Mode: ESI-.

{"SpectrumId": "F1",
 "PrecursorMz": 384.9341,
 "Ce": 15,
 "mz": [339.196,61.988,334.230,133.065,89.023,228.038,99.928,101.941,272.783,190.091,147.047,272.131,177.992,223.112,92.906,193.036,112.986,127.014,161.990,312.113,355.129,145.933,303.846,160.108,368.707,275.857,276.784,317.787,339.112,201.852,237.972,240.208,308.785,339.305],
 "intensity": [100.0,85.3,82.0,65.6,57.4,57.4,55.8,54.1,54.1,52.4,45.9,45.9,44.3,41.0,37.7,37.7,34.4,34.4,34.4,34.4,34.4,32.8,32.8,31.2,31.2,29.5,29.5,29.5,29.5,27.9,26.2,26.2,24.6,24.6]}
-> By mass alone: 160.108 C6H14N3O2-, 89.023 C3H5O3-. Elutes at 9.5 min.

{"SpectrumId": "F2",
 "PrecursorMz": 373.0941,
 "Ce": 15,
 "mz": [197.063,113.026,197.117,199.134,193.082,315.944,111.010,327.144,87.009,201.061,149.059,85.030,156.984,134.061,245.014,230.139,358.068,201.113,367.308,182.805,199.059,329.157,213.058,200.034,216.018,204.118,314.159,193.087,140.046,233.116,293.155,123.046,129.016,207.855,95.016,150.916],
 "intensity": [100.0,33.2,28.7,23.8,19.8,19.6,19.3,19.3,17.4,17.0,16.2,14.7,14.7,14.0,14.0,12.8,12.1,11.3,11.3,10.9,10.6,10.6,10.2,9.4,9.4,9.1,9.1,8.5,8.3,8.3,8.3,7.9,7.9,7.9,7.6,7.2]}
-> Precursor loses C6H8O6 to 197.063. By mass alone: 123.046 C7H7O2-, 111.010 C5H3O3-, 87.009 C3H3O3-, 85.030 C4H5O2-. Elutes at 3.8 min.

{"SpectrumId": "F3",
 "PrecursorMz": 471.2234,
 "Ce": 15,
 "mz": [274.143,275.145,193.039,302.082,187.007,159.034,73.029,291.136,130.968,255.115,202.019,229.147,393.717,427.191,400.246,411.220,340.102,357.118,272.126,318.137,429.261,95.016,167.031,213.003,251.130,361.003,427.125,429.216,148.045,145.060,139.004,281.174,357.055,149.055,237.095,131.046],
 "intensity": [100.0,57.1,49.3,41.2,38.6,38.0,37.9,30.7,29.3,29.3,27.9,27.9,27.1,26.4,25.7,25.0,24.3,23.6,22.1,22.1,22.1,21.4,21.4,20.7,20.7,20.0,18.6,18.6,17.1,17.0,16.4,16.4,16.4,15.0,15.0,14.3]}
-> By mass alone: 73.029 C3H5O2-. The spectrum may be mixed. Elutes at 5.4 min.

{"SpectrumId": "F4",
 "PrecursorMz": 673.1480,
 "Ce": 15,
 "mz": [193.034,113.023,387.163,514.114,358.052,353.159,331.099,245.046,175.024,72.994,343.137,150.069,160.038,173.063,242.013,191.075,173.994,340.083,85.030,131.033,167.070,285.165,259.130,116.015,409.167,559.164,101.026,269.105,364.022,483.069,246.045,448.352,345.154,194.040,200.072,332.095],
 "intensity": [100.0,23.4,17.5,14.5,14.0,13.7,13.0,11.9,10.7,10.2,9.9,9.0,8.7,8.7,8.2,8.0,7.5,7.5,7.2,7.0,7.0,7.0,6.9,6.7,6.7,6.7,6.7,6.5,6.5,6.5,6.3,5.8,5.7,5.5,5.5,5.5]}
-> By mass alone: 85.030 C4H5O2-, 72.994 C2HO3-. Elutes at 2.7 min.

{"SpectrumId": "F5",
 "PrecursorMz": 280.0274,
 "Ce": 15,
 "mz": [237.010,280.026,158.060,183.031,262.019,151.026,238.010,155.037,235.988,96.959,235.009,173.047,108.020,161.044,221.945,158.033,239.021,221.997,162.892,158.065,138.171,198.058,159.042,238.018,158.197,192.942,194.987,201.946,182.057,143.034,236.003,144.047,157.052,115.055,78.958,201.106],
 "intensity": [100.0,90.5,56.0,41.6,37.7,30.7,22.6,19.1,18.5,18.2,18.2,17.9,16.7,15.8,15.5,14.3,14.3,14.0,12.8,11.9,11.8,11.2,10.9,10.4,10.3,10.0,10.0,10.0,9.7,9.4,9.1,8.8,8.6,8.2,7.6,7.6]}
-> Tentative formulas, best first: C12H10NO5S- (55% of fragment height). The first would be C12H11NO5S as [M-H]-. If C12H10NO5S-: assigned ions: 262.019 C12H8NO4S-, 238.018 C10H8NO4S-, 236.003 C10H6NO4S-, 235.009 C11H7O4S-, 198.058 C12H8NO2-, 183.031 C8H7O5-, 161.044 C10H9S-, 158.060 C10H8NO-, 143.034 C6H7O4-, 115.055 C9H7-. Precursor loses C2H2O to 238.018. Elutes at 1.5 min.

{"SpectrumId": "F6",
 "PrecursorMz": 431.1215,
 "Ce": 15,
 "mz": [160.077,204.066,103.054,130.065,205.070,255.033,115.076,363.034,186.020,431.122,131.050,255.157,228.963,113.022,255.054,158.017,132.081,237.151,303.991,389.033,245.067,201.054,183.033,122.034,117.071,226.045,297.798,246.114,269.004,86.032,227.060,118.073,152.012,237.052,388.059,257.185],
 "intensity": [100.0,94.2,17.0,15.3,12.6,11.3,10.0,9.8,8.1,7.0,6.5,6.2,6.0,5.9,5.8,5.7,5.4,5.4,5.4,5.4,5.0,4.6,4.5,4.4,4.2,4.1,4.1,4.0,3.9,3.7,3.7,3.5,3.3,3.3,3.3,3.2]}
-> Tentative formulas, best first: C20H23N4O3S2- (89% of fragment height). Elutes at 4.0 min.

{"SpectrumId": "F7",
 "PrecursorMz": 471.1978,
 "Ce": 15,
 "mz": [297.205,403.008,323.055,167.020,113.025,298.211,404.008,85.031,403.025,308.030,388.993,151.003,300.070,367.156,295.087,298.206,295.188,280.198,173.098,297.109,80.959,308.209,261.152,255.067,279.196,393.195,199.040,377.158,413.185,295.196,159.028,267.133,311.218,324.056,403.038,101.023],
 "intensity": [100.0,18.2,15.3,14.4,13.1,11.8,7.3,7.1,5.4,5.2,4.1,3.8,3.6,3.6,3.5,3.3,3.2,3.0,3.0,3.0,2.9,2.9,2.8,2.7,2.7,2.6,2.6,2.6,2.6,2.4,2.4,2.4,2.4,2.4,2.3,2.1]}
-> By mass alone: 113.025 C5H5O3-, 85.031 C4H5O2-. Elutes at 5.8 min.

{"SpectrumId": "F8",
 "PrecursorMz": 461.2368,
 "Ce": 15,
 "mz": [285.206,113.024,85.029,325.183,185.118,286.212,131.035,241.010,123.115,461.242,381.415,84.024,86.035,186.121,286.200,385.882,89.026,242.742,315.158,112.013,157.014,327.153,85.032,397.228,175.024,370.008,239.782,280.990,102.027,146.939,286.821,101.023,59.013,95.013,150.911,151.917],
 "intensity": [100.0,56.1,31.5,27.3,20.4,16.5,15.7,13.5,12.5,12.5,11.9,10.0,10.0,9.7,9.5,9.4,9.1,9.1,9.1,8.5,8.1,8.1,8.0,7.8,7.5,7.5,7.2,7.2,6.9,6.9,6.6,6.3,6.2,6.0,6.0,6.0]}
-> Precursor loses C6H8O6 to 285.206. By mass alone: 113.024 C5H5O3-, 59.013 C2H3O2-. Elutes at 8.1 min.

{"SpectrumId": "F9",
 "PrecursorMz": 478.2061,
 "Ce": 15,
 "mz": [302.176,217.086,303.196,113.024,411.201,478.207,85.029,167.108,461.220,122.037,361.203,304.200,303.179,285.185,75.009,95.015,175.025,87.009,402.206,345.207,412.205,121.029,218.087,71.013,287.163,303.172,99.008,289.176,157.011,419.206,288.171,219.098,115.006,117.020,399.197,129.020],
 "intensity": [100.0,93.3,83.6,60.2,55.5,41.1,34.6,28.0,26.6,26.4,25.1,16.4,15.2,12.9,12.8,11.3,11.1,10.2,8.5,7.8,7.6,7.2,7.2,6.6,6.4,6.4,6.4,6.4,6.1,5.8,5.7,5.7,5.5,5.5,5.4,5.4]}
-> Precursor loses C6H8O6 to 302.176. By mass alone: 95.015 C5H3O2-, 87.009 C3H3O3-, 75.009 C2H3O3-, 71.013 C3H3O2-. Elutes at 6.6 min.

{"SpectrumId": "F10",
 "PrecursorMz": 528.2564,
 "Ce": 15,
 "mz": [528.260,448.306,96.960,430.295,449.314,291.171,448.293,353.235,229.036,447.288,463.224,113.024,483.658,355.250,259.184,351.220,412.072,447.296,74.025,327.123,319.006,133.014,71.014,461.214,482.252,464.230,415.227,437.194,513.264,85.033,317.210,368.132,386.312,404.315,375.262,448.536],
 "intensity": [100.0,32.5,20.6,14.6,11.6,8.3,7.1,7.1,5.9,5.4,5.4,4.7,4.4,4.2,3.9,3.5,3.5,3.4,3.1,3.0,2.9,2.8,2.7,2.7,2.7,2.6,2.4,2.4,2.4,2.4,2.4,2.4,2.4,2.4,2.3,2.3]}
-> Precursor loses HPO3 to 448.293. By mass alone: 74.025 C2H4NO2-, 71.014 C3H3O2-. Elutes at 6.8 min.

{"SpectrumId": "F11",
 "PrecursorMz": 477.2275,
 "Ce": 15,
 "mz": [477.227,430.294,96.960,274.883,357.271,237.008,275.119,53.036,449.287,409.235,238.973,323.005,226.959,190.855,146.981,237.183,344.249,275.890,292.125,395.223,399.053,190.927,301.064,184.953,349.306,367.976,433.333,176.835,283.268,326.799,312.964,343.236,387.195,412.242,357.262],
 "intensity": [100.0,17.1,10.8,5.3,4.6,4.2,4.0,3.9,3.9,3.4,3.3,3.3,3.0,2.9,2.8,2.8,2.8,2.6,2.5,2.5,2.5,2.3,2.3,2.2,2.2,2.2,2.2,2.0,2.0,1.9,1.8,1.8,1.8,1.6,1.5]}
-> Best ion formula, uncertain: C24H38NaO6S-. This ion alone may not settle the call. Elutes at 8.2 min.

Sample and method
MS platform: Waters SYNAPT G2-S
